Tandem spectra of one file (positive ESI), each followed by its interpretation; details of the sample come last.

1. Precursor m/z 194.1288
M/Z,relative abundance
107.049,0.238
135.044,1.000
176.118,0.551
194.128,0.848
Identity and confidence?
Ion formula C10H16N3O+; adduct and structure open. Elutes at 176 s.

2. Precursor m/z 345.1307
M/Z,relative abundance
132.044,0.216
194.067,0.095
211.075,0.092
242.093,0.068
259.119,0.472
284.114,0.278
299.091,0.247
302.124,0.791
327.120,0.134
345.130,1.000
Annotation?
Probably not a sample metabolite as such: calcium adduct ion, CaC11H26N2O6Na+. (p = 0.56). Elutes at 183 s.

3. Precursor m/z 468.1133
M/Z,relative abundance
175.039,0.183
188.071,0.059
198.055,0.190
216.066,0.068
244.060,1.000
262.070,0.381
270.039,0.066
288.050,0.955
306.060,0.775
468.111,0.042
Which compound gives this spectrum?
Best ion formula, uncertain: C20H22NO12+. (p = 0.60). Elutes at 169 s.
Assigned peaks: 175.039 C10H7O3+ | 188.071 C11H10NO2+ | 198.055 C12H8NO2+ | 216.066 C12H10NO3+ | 244.060 C13H10NO4+ | 262.070 C13H12NO5+ | 270.039 C14H8NO5+ (loss of C6H14O7) | 288.050 C14H10NO6+ (loss of C6H12O6) | 306.060 C14H12NO7+ (loss of C6H10O5) | 468.111 precursor

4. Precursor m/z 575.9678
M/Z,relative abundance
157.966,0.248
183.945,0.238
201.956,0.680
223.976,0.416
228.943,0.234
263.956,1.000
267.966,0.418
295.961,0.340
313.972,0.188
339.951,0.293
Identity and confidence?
Likely inorganic or metal-containing ion. (p = 0.80). Elutes at 170 s.

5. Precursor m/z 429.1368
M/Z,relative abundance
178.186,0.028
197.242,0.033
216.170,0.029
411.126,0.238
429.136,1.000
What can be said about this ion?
Best ion formula, uncertain: C17H26NaO11+. This scan alone may not settle the call. (p = 0.82). Elutes at 167 s.
Assigned peaks: 411.126 C17H24NaO10+ (loss of H2O) | 429.136 precursor

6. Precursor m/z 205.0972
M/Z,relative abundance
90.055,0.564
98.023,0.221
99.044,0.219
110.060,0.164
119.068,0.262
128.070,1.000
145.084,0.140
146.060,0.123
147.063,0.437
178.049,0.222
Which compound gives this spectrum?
Ion C11H13N2O2+, likely [M+H]+ of C11H12N2O2; structure open. (p = 0.75). Elutes at 171 s.
Assigned peaks: 90.055 C3H8NO2+ (loss of C8H5N) | 98.023 C4H4NO2+ (loss of C7H9N) | 99.044 C5H7O2+ (loss of C6H6N2) | 110.060 C6H8NO+ (loss of C5H5NO) | 128.070 C6H10NO2+ (loss of C5H3N) | 146.060 C9H8NO+ (loss of C2H5NO)
Ranked candidates for C11H12N2O2 [M+H]+: Tryptophan, NC(Cc1c[nH]c2ccccc12)C(=O)O: 0.17 | 2-(5-hydroxy-1H-indol-3-yl)-N-methylacetamide, CNC(=O)Cc1c[nH]c2ccc(O)cc12: 0.03 | something else: 0.80

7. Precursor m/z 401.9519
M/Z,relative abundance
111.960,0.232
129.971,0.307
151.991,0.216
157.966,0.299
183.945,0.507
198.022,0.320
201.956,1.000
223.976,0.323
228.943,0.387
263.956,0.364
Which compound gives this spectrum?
Likely inorganic or metal-containing ion. (p = 0.80). Elutes at 171 s.

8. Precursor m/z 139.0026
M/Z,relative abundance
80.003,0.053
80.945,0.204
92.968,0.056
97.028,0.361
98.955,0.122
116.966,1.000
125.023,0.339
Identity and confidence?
Likely inorganic or metal-containing ion. (p = 0.80). Elutes at 184 s.

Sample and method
Species: Sorghum bicolor
Mass spectrometer: Orbitrap Fusion
Study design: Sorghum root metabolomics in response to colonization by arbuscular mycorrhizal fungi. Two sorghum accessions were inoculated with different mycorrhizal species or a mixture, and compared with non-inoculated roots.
Sample metadata: material: root; method: HSS T3 reversed-phase LC, positive ESI, Orbitrap Fusion; strain: accession PI29
Title: Sorghum Root Metabolomics
Tags: Sorghum, root, plant
Accession: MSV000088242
